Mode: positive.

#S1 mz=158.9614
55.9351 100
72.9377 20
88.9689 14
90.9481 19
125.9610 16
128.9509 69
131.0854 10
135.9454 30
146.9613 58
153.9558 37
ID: Likely inorganic or metal-containing ion. Elutes at 512 s.

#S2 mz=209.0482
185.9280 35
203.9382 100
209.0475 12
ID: Likely inorganic or metal-containing ion. This scan alone may not settle the call. Elutes at 513 s.

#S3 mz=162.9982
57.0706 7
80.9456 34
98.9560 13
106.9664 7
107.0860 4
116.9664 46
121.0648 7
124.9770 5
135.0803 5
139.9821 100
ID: Likely inorganic or metal-containing ion. Elutes at 513 s.

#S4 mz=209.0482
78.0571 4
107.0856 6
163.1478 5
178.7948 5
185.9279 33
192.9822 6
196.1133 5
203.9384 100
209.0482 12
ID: Likely inorganic or metal-containing ion. Elutes at 519 s.

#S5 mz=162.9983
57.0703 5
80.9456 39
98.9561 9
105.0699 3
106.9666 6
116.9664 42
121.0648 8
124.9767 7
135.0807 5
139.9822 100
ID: Likely inorganic or metal-containing ion. Elutes at 519 s.

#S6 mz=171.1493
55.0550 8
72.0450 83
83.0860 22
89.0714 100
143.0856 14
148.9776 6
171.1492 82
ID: Ion C9H19N2O+, likely [M+H]+ of C9H18N2O; structure open. Elutes at 521 s.
Assigned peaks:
  171.1492: precursor
  89.0714: C3H9N2O+ (loss of C6H10)
  83.0860: C6H11+ (loss of C3H8N2O)
  72.0450: C3H6NO+ (loss of C6H13N)
  55.0550: C4H7+
Structure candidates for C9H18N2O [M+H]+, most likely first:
  3-Cyclohexyl-1,1-dimethylurea, CN(C)C(=O)NC1CCCCC1 (0.28)
  none of these (0.72)

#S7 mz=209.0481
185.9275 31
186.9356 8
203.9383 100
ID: Likely inorganic or metal-containing ion. This scan alone may not settle the call. Elutes at 524 s.

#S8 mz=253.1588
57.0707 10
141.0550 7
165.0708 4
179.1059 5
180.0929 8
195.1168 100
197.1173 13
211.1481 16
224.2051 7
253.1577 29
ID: Tentative composition C18H21O+. Elutes at 525 s.
Assigned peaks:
  253.1577: precursor
  211.1481: C16H19+ (loss of C2H2O)
  195.1168: C15H15+ (loss of C3H6O)
  57.0707: C4H9+

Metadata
Source: Nodularia sphaerocarpa PCC 7804
Mass spectrometer: Q Exactive HF
Preparation in this study: Shaking flask cultures centrifuged; supernatant extracted by SPE, cell pellet extracted with 80% methanol; Q Exactive HF non-targeted LC-MS/MS.
Material: culture supernatant
Setting: shaking flask culture
Extract: solid phase extraction
Dataset: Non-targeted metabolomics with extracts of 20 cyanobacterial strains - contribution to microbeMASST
Tags: Cyanobacteria, Non-targeted metabolomics
